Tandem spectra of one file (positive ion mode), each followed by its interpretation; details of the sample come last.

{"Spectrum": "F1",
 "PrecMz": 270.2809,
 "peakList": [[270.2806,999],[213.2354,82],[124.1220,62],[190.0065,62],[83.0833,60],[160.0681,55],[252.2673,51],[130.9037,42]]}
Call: Tentative composition C17H36NO+. This scan alone may not settle the call. Observed at 665 s.

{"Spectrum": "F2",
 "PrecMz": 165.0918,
 "peakList": [[165.0919,999,"C10H13O2+ precursor"],[124.0876,62],[137.0618,47],[109.1018,35,"C8H13+ (C2O2 lost)"],[119.0865,35,"C9H11+ (CH2O2 lost)"],[82.0251,26]]}
Call: Tentative composition C10H13O2+. This scan alone may not settle the call. Confidence 0.87. Observed at 665 s.
Possible structures for C10H12O2 [M+H]+ (probability): 0.23 4-methyl-2-[(1E)-3-methylbuta-1,3-dienyl]-2H-furan-5-one, C=C(C)C=CC1C=C(C)C(=O)O1; 0.14 3a-methyl-3,5,6,7-tetrahydroindene-2,4-dione, CC12CC(=O)C=C1CCCC2=O; 0.11 5-methyl-7,7a-dihydro-4H-1-benzofuran-3a-carbaldehyde, CC1=CCC2OC=CC2(C=O)C1; 0.52 other

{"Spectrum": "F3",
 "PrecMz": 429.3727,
 "peakList": [[165.0917,999,"C10H13O2+"],[427.3580,113],[429.3760,92,"C29H49O2+ precursor"],[166.0960,87],[205.1231,52,"C13H17O2+"],[137.0982,49],[216.1386,47],[179.1077,38],[231.1517,35],[375.2070,33]]}
Call: Ion formula C29H49O2+; adduct and structure open. This scan alone may not settle the call. Confidence 0.95. Observed at 667 s.

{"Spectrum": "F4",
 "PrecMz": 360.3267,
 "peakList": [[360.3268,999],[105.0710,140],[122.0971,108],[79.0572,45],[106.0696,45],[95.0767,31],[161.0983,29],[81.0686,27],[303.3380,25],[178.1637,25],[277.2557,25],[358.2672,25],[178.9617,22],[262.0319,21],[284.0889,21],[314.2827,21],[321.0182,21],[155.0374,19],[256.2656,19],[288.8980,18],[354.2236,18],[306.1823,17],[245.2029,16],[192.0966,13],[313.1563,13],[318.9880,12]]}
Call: [M+H]+ of C24H41NO; a weak lead is C16 0 N-Acyl 2-phenylethylamine, CCCCCCCCCCCCCCCC(=O)NCCc1ccccc1 or something close to it. Observed at 665 s.

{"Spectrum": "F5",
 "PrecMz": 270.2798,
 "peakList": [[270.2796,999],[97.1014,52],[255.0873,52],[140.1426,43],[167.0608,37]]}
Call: Ion formula C17H36NO+; adduct and structure open. Observed at 670 s.

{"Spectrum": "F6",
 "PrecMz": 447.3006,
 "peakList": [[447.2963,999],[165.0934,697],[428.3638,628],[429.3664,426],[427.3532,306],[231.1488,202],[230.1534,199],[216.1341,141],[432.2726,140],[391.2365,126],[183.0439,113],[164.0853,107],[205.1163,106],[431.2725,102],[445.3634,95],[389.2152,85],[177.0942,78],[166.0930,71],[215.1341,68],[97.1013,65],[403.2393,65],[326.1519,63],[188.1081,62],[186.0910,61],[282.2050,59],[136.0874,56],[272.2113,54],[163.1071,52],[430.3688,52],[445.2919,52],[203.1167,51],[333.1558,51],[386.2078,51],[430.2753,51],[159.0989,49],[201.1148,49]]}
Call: Small ions: 163.1071 C6H15N2O3+, 97.1013 C7H13+. Observed at 666 s.

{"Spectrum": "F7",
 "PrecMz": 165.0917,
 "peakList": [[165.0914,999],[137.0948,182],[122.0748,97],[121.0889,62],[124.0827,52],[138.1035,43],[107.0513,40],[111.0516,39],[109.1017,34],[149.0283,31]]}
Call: Ion formula C10H13O2+; adduct and structure open. This scan alone may not settle the call. Observed at 666 s.

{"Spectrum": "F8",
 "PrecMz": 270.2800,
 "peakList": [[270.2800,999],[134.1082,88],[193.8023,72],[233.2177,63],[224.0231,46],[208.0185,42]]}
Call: Ion formula C17H36NO+; adduct and structure open. This scan alone may not settle the call. Observed at 668 s.

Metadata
Sample origin: Mus musculus
MS platform: maXis
Study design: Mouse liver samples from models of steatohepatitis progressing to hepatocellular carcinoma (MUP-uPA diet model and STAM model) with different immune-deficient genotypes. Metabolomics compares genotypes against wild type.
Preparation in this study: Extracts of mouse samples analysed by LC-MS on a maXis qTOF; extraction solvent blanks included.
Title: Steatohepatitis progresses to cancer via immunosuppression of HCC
